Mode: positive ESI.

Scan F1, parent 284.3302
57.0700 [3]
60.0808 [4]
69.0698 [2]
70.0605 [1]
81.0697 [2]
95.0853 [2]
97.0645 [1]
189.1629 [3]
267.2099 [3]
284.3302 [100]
Composition C19H42N+; not identified further. A better scan would help confirm this. Retention time: 7.3 min.

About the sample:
Source: Alternaria
MS platform: Q Exactive
Method: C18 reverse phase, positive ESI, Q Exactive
Extract: ethyl acetate
Material: fungal culture extract
Time: 3 weeks
Project: Chemical and Genetic Fungal Diversity
Repository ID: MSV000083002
